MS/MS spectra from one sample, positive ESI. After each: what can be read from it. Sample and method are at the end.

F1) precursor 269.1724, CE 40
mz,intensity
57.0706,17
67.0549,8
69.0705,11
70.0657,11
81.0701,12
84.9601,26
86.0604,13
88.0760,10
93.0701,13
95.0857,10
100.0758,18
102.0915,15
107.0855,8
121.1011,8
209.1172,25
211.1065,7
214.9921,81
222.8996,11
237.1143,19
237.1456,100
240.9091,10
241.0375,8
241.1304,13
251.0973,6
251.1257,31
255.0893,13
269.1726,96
Precursor loses CH4O to 237.1456. Low-mass fragments fit 102.0915 C5H12NO+, 88.0760 C4H10NO+, 70.0657 C4H8N+, 69.0705 C5H9+, 67.0549 C5H7+, 57.0706 C4H9+. Formula: undetermined. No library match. The spectrum may be mixed. Observed at 6.9 min.

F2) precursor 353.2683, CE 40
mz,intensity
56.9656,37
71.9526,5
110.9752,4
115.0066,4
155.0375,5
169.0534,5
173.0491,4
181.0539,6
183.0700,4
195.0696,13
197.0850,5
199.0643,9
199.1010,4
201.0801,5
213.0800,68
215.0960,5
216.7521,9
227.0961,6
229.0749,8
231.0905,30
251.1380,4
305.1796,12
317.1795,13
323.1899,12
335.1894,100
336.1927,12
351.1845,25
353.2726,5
Best ion formula, uncertain: C21H37O4+. This ion alone may not settle the call. The spectrum may be mixed. Observed at 6.9 min.

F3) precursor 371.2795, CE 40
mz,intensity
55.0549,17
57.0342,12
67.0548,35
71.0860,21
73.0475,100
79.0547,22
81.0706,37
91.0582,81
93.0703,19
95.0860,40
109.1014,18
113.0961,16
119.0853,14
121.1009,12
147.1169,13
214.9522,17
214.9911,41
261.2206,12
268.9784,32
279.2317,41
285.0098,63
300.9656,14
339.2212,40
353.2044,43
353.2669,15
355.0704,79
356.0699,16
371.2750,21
Ion formula C21H39O5+; adduct and structure open. The spectrum may be mixed. Observed at 6.9 min.

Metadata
Species: Triticum aestivum
Mass spectrometer: Thermo Q Exactive HF-X Orbitrap
Material: grain
Extract: 80% methanol
Strain: Zhengmai 7698
Method: positive polarity, C18
This injection: sample source: wheat grains; cultivar: ZM7698
Project: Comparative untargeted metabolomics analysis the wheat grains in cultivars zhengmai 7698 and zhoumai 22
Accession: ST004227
